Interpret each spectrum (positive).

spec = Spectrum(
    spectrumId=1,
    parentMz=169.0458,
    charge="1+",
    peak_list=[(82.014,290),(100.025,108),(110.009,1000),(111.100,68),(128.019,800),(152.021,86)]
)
Probably not a sample metabolite as such: magnesium adduct ion, MgC5H9N2O3+. A better scan would help confirm this. Estimated probability 0.91. RT = 14 s

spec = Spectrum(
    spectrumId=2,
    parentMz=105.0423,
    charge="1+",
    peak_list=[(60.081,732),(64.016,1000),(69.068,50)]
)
Tentative composition C4H6N2Na+. Estimated probability 0.71. RT = 14 s.
Fragment ions: m/z 64.016 C2H3NNa+

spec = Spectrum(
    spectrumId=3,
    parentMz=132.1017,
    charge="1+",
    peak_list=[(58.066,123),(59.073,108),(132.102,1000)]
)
Ion formula C6H14NO2+; adduct and structure open. Estimated probability 1.00. RT = 16 s.
Fragment ions: m/z 132.102 C6H14NO2+ (precursor); m/z 58.066 C3H8N+

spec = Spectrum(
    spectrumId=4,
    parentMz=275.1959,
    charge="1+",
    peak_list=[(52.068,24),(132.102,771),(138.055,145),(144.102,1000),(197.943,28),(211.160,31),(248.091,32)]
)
Tentative composition C13H27N2O4+. Likely class: Carboxylic acids and derivatives. Estimated probability 0.55. RT = 18 s.
Fragment ions: m/z 144.102 C7H14NO2+; m/z 138.055 C7H8NO2+; m/z 132.102 C6H14NO2+

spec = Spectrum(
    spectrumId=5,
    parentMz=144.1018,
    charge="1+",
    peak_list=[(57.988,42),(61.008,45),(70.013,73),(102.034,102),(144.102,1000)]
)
Ion formula C7H14NO2+; adduct and structure open. RT = 162 s

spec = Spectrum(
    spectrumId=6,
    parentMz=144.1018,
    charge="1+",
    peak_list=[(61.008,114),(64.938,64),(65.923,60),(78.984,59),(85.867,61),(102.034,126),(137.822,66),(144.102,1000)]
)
Tentative composition C7H14NO2+. RT = 172 s

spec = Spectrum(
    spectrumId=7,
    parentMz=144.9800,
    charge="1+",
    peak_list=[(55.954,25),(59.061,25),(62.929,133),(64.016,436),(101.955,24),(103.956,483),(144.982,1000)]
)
Likely inorganic or metal-containing ion. Estimated probability 0.65. RT = 487 s

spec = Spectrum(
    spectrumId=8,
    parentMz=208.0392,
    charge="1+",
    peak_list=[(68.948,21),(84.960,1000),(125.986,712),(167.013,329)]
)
Likely inorganic or metal-containing ion. Estimated probability 0.65. RT = 497 s

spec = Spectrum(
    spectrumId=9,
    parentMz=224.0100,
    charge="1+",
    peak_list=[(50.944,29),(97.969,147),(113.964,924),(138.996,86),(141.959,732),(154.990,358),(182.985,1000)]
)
Likely inorganic or metal-containing ion. Estimated probability 0.80. RT = 497 s

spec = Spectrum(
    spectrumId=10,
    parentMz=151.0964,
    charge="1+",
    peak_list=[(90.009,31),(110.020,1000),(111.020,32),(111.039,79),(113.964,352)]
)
Ion formula C6H15O4+; adduct and structure open. Much of the strong signal is not assigned to this ion. RT = 500 s

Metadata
Source given for the study: environmental samples
MS platform: Q Exactive
Preparation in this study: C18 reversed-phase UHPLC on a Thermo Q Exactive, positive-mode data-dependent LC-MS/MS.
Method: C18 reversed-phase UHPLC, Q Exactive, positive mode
Data set: EMP 500 Metabolomics
